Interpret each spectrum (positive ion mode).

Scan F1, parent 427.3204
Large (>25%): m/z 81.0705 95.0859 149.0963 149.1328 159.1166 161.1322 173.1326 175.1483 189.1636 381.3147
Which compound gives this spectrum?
Composition C28H43O3+; not identified further. Estimated probability 0.91. RT = 290 s.
Fragment ions: 81.0705: C6H9+; 95.0859: C7H11+; 149.0963: C10H13O+; 149.1328: C11H17+; 159.1166: C12H15+; 161.1322: C12H17+; 173.1326: C13H17+; 175.1483: C13H19+; 189.1636: C14H21+

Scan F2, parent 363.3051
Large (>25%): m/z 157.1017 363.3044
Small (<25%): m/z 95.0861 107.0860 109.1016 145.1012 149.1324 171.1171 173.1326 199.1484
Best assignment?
Ion formula probably C27H39+. Another ion of the same compound would help confirm this. Estimated probability 0.74. RT = 290 s.
Fragment ions: 95.0861: C7H11+; 107.0860: C8H11+; 109.1016: C8H13+; 145.1012: C11H13+; 149.1324: C11H17+; 157.1017: C12H13+; 171.1171: C13H15+; 173.1326: C13H17+; 199.1484: C15H19+; 363.3044: C27H39+ (precursor)

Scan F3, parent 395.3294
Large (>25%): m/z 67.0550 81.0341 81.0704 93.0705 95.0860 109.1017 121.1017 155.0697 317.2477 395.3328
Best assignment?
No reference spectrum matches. No confident formula. Low-mass fragments fit 121.1017 C9H13+, 109.1017 C8H13+, 95.0860 C7H11+, 93.0705 C7H9+, 81.0704 C6H9+, 81.0341 C5H5O+. RT = 291 s

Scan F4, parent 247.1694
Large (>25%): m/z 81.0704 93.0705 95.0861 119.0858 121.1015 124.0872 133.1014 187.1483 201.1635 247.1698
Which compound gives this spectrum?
Composition C16H23O2+; not identified further. Possibly formed in the source. Estimated probability 1.00. RT = 294 s.
Fragment ions: 81.0704: C6H9+; 93.0705: C7H9+; 95.0861: C7H11+; 119.0858: C9H11+; 121.1015: C9H13+; 133.1014: C10H13+; 187.1483: C14H19+ loss of C2H4O2; 201.1635: C15H21+ loss of CH2O2; 247.1698: C16H23O2+ (precursor)

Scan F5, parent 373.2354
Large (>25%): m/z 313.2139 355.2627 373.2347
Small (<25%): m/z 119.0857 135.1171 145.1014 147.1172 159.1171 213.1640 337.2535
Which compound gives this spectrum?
Composition C21H34NaO4+; not identified further. Another ion of the same compound would help confirm this. Estimated probability 0.96. RT = 297 s.
Fragment ions: 119.0857: C9H11+; 135.1171: C10H15+; 145.1014: C11H13+; 147.1172: C11H15+; 159.1171: C12H15+; 213.1640: C16H21+; 313.2139: C19H30NaO2+ loss of C2H4O2; 373.2347: C21H34NaO4+ (precursor)

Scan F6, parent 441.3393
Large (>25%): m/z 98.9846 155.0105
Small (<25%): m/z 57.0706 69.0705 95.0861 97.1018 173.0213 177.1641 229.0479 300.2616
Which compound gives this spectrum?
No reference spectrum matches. No confident formula. Low-mass fragments fit 97.1018 C7H13+, 95.0861 C7H11+, 69.0705 C5H9+. RT = 299 s

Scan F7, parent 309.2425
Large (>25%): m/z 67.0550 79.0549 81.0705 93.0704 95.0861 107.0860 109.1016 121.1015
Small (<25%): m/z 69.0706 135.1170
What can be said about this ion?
Tentatively the lipid MG 16:2 (C19H34O4, [M+H-H2O]+). Estimated probability 0.57. RT = 304 s.
Fragment ions: 67.0550: C5H7+; 69.0706: C5H9+; 79.0549: C6H7+; 81.0705: C6H9+; 93.0704: C7H9+; 95.0861: C7H11+; 107.0860: C8H11+; 109.1016: C8H13+; 121.1015: C9H13+; 135.1170: C10H15+

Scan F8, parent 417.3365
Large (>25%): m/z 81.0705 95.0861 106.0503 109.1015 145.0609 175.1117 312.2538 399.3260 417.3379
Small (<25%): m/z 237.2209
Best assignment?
Composition C27H45O3+; not identified further. Estimated probability 0.92. RT = 304 s.
Fragment ions: 81.0705: C6H9+; 95.0861: C7H11+; 109.1015: C8H13+; 175.1117: C12H15O+; 399.3260: C27H43O2+ loss of H2O; 417.3379: C27H45O3+ (precursor)
Ranked candidates for C27H44O3 [M+H]+: 3beta,26-dihydroxycholest-5-en-7-one, CC(CO)CCCC(C)C1CCC2C3C(=O)C=C4CC(O)CCC4(C)C3CCC12C (0.11); 7-keto-25-hydroxycholesterol, CC(CCCC(C)(C)O)C1CCC2C3C(=O)C=C4CC(O)CCC4(C)C3CCC12C (0.05); CC(CCC(C)(C)O)C1CCC2C3C(=O)C=C4CC(C)(O)CCC4(C)C3CCC12C (0.03); none of these (0.81)

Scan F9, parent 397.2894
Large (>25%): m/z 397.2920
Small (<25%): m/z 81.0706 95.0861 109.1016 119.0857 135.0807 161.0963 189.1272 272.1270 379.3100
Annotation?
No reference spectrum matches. No confident formula. Low-mass fragments fit 135.0807 C9H11O+, 119.0857 C9H11+, 109.1016 C8H13+, 95.0861 C7H11+, 81.0706 C6H9+. RT = 305 s

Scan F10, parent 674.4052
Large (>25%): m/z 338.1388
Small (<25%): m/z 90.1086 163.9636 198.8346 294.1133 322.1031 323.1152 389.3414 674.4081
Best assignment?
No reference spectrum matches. Ranked ion formulas (unconfirmed): C41H56NO7+ 0.53. Top candidate: [M+H]+ of C41H55NO7. RT = 306 s

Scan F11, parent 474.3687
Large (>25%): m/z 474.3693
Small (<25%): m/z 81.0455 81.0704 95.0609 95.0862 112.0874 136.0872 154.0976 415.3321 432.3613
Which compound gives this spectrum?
Ion formula probably C28H48N3O3+. Estimated probability 0.66. RT = 306 s.
Fragment ions: 81.0455: C4H5N2+; 81.0704: C6H9+; 95.0609: C5H7N2+; 95.0862: C7H11+; 112.0874: C5H10N3+; 136.0872: C7H10N3+; 154.0976: C7H12N3O+; 415.3321: C26H43N2O2+ loss of C2H5NO; 474.3693: C28H48N3O3+ (precursor)

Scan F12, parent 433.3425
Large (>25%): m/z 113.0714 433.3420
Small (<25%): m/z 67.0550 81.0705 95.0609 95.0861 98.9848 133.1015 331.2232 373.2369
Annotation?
Ion formula probably C26H45N2O3+. Estimated probability 0.50. RT = 308 s.
Fragment ions: 67.0550: C5H7+; 81.0705: C6H9+; 95.0609: C5H7N2+; 95.0861: C7H11+; 113.0714: C5H9N2O+; 133.1015: C10H13+; 433.3420: C26H45N2O3+ (precursor)

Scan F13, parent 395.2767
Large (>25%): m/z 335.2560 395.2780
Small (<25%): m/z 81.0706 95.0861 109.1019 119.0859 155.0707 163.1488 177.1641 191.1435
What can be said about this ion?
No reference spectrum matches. Ranked ion formulas (unconfirmed): C21H40NaO5+ 0.11. Precursor loses C2H4O2 to 335.2560. Low-mass fragments fit 163.1488 C12H19+, 155.0707 C8H11O3+, 119.0859 C9H11+, 109.1019 C8H13+, 95.0861 C7H11+, 81.0706 C6H9+. RT = 309 s

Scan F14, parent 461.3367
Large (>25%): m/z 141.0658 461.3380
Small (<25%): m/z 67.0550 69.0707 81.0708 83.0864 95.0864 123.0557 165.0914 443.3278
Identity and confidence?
Ion formula probably C27H45N2O4+. Estimated probability 0.51. RT = 311 s.
Fragment ions: 67.0550: C5H7+; 69.0707: C5H9+; 81.0708: C6H9+; 83.0864: C6H11+; 95.0864: C7H11+; 123.0557: C6H7N2O+; 141.0658: C6H9N2O2+; 165.0914: C10H13O2+; 443.3278: C27H43N2O3+ loss of H2O; 461.3380: C27H45N2O4+ (precursor)

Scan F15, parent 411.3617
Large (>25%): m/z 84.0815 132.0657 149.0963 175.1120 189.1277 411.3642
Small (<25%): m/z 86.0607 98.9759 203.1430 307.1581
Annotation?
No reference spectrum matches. No confident formula. Low-mass fragments fit 149.0963 C10H13O+, 132.0657 C5H10NO3+, 86.0607 C4H8NO+, 84.0815 C5H10N+. Often a marker: 84.0815 (lysine or pipecolate immonium); isomers are possible. RT = 312 s

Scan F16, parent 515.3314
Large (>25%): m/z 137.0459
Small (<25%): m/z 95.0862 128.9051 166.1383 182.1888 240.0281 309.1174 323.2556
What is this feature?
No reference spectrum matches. No confident formula. Low-mass fragments fit 137.0459 C5H5N4O+, 95.0862 C7H11+. RT = 313 s

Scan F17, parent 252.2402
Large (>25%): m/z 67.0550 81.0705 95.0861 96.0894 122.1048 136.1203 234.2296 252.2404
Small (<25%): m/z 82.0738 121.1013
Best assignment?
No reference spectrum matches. No confident formula. Precursor loses H2O to 234.2296. RT = 315 s

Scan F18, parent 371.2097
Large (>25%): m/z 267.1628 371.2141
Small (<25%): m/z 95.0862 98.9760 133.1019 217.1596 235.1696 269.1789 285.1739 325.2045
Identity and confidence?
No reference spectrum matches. Ranked ion formulas (unconfirmed): C18H32N2O4P+ 0.47. Precursor loses CH2O2 to 325.2045. Low-mass fragments fit 133.1019 C10H13+, 95.0862 C7H11+. RT = 317 s

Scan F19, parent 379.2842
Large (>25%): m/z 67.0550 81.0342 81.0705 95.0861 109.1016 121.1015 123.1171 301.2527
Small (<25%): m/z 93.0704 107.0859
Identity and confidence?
Ion C23H39O4+, likely [M+H]+ of C23H38O4; structure open. Estimated probability 0.83. RT = 322 s.
Fragment ions: 67.0550: C5H7+; 81.0342: C5H5O+; 81.0705: C6H9+; 93.0704: C7H9+; 95.0861: C7H11+; 107.0859: C8H11+; 109.1016: C8H13+; 121.1015: C9H13+; 123.1171: C9H15+; 301.2527: C21H33O+ loss of C2H6O3
Ranked candidates for C23H38O4 [M+H]+: Persenone A, CCCCCC=CCC=CCCCCCC=CC(=O)CC(O)COC(C)=O (0.18); none of these (0.82)

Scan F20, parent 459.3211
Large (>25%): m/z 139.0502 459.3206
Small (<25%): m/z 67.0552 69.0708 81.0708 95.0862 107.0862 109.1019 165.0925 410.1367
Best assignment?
Ion formula probably C27H43N2O4+. Estimated probability 0.58. RT = 326 s.
Fragment ions: 67.0552: C5H7+; 69.0708: C5H9+; 81.0708: C6H9+; 95.0862: C7H11+; 107.0862: C8H11+; 109.1019: C8H13+; 139.0502: C6H7N2O2+; 165.0925: C10H13O2+; 459.3206: C27H43N2O4+ (precursor)

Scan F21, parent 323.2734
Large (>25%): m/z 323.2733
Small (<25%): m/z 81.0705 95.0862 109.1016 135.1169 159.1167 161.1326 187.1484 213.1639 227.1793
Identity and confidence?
Ion formula probably C24H35+. Estimated probability 0.88. RT = 333 s.
Fragment ions: 81.0705: C6H9+; 95.0862: C7H11+; 109.1016: C8H13+; 135.1169: C10H15+; 159.1167: C12H15+; 161.1326: C12H17+; 187.1484: C14H19+; 213.1639: C16H21+; 227.1793: C17H23+ loss of C7H12; 323.2733: C24H35+ (precursor)

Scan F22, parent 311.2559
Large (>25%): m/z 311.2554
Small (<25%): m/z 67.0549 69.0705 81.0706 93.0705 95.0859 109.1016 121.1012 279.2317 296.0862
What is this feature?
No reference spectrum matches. Ranked ion formulas (unconfirmed): C17H36NaO3+ 0.08. Low-mass fragments fit 109.1016 C8H13+, 95.0859 C7H11+, 93.0705 C7H9+, 81.0706 C6H9+, 69.0705 C5H9+, 67.0549 C5H7+. RT = 336 s

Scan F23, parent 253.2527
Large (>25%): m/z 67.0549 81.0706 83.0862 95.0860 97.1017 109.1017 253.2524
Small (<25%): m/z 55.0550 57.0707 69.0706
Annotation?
Ion C17H33O+, likely [M+H]+ of C17H32O; structure open. Estimated probability 0.81. RT = 336 s.
Fragment ions: 55.0550: C4H7+; 57.0707: C4H9+; 67.0549: C5H7+; 69.0706: C5H9+; 81.0706: C6H9+; 83.0862: C6H11+; 95.0860: C7H11+; 97.1017: C7H13+; 109.1017: C8H13+; 253.2524: C17H33O+ (precursor)

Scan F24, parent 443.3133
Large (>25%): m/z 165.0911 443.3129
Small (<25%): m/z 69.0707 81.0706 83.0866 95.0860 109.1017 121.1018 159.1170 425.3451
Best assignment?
Ion formula probably C26H44NaO4+. Another ion of the same compound would help confirm this. Estimated probability 0.50. RT = 337 s.
Fragment ions: 69.0707: C5H9+; 81.0706: C6H9+; 95.0860: C7H11+; 109.1017: C8H13+; 159.1170: C12H15+; 165.0911: C10H13O2+; 443.3129: C26H44NaO4+ (precursor)

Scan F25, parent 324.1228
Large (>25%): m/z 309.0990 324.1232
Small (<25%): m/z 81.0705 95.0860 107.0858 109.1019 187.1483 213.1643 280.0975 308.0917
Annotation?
Composition C19H18NO4+; not identified further. RT = 345 s

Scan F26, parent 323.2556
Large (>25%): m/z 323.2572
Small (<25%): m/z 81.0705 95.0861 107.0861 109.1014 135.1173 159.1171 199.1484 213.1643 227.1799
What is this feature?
Ion formula probably C18H36NaO3+. This spectrum alone may not be enough to confirm it. Estimated probability 0.64. RT = 348 s.
Fragment ions: 81.0705: C6H9+; 95.0861: C7H11+; 107.0861: C8H11+; 109.1014: C8H13+; 135.1173: C10H15+; 323.2572: C18H36NaO3+ (precursor)

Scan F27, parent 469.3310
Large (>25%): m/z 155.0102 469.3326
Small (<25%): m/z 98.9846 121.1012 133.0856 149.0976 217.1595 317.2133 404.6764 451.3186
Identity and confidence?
Composition C30H45O4+; not identified further. RT = 349 s

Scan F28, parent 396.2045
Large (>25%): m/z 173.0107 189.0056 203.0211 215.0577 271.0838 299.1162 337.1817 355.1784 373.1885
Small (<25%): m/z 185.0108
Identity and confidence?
Likely metal adduct ion. Estimated probability 0.60. RT = 355 s

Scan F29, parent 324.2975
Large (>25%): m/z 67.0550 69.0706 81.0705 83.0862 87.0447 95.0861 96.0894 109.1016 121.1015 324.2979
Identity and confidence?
Ion formula probably C21H39O2+. The selected precursor is its M+1 isotope peak. Estimated probability 0.78. RT = 356 s

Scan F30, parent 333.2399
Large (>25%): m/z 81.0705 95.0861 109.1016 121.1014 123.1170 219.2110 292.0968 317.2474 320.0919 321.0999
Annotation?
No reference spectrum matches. No confident formula. Low-mass fragments fit 123.1170 C9H15+, 121.1014 C9H13+, 109.1016 C8H13+, 95.0861 C7H11+, 81.0705 C6H9+. RT = 367 s

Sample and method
Organism or sample type: Homo sapiens
Acquired on: Q Exactive
Study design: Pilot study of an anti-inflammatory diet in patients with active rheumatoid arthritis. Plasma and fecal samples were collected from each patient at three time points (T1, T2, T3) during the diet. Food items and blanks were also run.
Treatment: anti-inflammatory diet
Clinical group: rheumatoid arthritis
Method: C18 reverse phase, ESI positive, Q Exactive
Extract: methanol-water (1:1)
Time: visit T3
Material: feces
Title: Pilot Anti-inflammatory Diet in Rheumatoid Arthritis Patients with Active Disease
Tags: rheumatoid arthritis, diet
